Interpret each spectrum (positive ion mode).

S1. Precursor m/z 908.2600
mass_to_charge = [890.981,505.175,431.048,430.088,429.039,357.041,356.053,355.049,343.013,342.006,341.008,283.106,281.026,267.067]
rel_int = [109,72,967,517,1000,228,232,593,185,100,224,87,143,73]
Reads as siloxane background ion. A better scan would help confirm this. Confidence 0.93. Observed at 1445 s.

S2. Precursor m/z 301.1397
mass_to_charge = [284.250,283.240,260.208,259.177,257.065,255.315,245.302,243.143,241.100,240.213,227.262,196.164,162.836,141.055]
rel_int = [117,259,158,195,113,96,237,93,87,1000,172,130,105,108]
Best ion formula, uncertain: C16H22NaO4+. A better scan would help confirm this. Observed at 1437 s.

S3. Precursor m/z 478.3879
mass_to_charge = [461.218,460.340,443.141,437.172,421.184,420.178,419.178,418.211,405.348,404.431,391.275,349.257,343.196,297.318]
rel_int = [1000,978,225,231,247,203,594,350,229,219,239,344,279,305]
Best ion formula, uncertain: C29H52NO4+. A better scan would help confirm this. Much of the strong signal is not assigned to this ion. Observed at 1493 s.

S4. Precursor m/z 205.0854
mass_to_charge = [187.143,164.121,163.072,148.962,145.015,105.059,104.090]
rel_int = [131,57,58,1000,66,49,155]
Best ion formula, uncertain: C12H13O3+. A better scan would help confirm this. Much of the strong signal is not assigned to this ion. Observed at 1245 s.

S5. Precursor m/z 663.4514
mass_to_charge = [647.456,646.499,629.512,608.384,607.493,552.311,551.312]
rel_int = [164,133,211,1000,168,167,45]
Ion formula C42H64O4P+; adduct and structure open. A better scan would help confirm this. Much of the strong signal is not assigned to this ion. Observed at 1501 s.

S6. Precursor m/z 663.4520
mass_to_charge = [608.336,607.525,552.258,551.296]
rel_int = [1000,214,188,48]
Ion formula C42H64O4P+; adduct and structure open. A better scan would help confirm this. Much of the strong signal is not assigned to this ion. Observed at 1272 s.

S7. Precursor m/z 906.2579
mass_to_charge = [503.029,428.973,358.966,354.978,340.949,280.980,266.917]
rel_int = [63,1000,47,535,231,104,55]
Reads as siloxane background ion. A better scan would help confirm this. Confidence 0.93. Observed at 1443 s.

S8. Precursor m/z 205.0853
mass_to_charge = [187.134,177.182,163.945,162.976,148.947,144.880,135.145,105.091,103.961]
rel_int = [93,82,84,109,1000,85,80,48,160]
Ion formula C12H13O3+; adduct and structure open. A better scan would help confirm this. Much of the strong signal is not assigned to this ion. Observed at 1379 s.

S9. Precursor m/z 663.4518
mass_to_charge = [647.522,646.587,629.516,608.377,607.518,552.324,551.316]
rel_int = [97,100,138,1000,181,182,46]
Ion formula C42H64O4P+; adduct and structure open. A better scan would help confirm this. Much of the strong signal is not assigned to this ion. Observed at 1382 s.

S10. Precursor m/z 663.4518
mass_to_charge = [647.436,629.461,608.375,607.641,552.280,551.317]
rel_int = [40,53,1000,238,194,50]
Ion formula C42H64O4P+; adduct and structure open. A better scan would help confirm this. Much of the strong signal is not assigned to this ion. Observed at 1304 s.

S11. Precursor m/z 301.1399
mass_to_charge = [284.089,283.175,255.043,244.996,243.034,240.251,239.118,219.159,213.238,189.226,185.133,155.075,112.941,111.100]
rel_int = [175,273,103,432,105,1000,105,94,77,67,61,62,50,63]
Ion formula C16H22NaO4+; adduct and structure open. A better scan would help confirm this. Observed at 1321 s.

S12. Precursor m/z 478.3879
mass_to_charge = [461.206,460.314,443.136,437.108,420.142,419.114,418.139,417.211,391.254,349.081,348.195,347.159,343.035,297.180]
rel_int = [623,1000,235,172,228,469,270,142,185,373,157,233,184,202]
Best ion formula, uncertain: C29H52NO4+. A better scan would help confirm this. Much of the strong signal is not assigned to this ion. Observed at 1519 s.

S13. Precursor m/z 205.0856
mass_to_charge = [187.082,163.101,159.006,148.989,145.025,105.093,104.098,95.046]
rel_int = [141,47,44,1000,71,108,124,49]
Ion formula C12H13O3+; adduct and structure open. A better scan would help confirm this. Much of the strong signal is not assigned to this ion. Observed at 1309 s.

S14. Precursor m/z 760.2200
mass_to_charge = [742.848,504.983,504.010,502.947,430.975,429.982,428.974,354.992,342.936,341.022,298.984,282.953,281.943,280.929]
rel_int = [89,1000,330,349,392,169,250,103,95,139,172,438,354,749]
Reads as siloxane background ion. A better scan would help confirm this. Confidence 0.93. Observed at 1359 s.

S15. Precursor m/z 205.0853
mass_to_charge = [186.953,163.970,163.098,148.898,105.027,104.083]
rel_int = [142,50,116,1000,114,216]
Ion formula C12H13O3+; adduct and structure open. A better scan would help confirm this. Much of the strong signal is not assigned to this ion. Observed at 1415 s.

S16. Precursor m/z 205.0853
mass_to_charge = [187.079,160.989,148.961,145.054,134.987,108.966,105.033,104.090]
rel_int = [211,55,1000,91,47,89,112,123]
Ion formula C12H13O3+; adduct and structure open. A better scan would help confirm this. Much of the strong signal is not assigned to this ion. Observed at 1478 s.

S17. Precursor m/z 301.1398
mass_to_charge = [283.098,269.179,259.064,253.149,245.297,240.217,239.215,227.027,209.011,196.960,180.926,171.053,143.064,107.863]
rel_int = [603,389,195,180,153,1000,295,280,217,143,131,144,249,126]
Best ion formula, uncertain: C16H22NaO4+. A better scan would help confirm this. Observed at 1476 s.

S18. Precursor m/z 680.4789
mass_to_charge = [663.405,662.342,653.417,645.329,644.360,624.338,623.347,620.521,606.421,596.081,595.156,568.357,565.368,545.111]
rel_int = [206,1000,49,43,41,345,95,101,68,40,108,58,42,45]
Best ion formula, uncertain: C42H67NO4P+. This ion alone may not settle the call. Much of the strong signal is not assigned to this ion. Observed at 1269 s.

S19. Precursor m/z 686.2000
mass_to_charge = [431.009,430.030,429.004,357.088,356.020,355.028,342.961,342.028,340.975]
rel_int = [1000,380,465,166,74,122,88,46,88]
Reads as siloxane background ion. A better scan would help confirm this. Confidence 0.93. Observed at 1294 s.

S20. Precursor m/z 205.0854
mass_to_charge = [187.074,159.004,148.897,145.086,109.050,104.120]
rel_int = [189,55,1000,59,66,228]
Best ion formula, uncertain: C12H13O3+. A better scan would help confirm this. Much of the strong signal is not assigned to this ion. Observed at 1288 s.

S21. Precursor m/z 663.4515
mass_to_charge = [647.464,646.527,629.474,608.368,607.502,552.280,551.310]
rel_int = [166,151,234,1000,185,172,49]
Ion formula C42H64O4P+; adduct and structure open. A better scan would help confirm this. Much of the strong signal is not assigned to this ion. Observed at 1427 s.

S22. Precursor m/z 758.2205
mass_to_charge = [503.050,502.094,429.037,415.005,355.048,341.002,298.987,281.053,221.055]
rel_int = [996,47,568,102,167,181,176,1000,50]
Reads as siloxane background ion. Confidence 0.95. Observed at 1358 s.

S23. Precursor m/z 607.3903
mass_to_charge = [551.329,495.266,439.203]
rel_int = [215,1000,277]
Ion C38H56O4P+, likely [M+H]+ of C38H55O4P; structure open. Class: Organic phosphoric acids and derivatives. Confidence 0.88. Observed at 1265 s.
Possible structures for C38H55O4P [M+H]+ (probability): CC(C)(C)c1ccc(OP(=O)(Oc2ccc(C(C)(C)C)cc2C(C)(C)C)Oc2ccc(C(C)(C)C)cc2C(C)(C)C)cc1 (in silico): 16% | (2-tert-butylphenyl) bis(2,4-ditert-butylphenyl) phosphate, CC(C)(C)c1ccc(OP(=O)(Oc2ccccc2C(C)(C)C)Oc2ccc(C(C)(C)C)cc2C(C)(C)C)c(C(C)(C)C)c1: 4% | not listed: 80%
Peak formulas, by exact mass: 439.203 = C26H32O4P+ | 495.266 = C30H40O4P+ | 551.329 = C34H48O4P+

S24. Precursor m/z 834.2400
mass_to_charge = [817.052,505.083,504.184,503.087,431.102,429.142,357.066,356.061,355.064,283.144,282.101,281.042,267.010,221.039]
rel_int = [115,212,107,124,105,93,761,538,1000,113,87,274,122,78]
Reads as siloxane background ion. A better scan would help confirm this. Confidence 0.93. Observed at 1407 s.

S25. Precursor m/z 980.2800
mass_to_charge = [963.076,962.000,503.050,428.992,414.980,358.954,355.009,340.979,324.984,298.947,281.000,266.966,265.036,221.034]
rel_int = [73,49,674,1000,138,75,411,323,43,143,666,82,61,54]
Reads as siloxane background ion. A better scan would help confirm this. Confidence 0.93. Observed at 1475 s.

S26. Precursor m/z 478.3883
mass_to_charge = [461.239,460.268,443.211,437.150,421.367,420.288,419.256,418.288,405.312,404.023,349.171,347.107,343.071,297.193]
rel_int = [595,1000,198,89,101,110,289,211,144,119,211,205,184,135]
Best ion formula, uncertain: C29H52NO4+. A better scan would help confirm this. Much of the strong signal is not assigned to this ion. Observed at 1544 s.

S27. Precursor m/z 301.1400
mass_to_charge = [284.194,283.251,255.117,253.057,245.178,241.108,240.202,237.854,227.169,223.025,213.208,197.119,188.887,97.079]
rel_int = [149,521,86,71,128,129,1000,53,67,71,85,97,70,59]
Ion formula C16H22NaO4+; adduct and structure open. This ion alone may not settle the call. Observed at 1262 s.

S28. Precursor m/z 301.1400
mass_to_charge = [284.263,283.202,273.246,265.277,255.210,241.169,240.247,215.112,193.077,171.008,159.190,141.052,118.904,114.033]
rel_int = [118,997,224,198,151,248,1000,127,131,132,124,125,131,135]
Best ion formula, uncertain: C16H22NaO4+. This ion alone may not settle the call. Observed at 1545 s.

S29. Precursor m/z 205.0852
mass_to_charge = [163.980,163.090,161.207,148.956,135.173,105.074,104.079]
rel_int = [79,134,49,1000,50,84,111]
Best ion formula, uncertain: C12H13O3+. A better scan would help confirm this. Much of the strong signal is not assigned to this ion. Observed at 1438 s.

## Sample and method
Mass spectrometer: LTQ Velos ETD
Method: LC-MS/MS lipidomics, positive mode
Run type: blank
Study: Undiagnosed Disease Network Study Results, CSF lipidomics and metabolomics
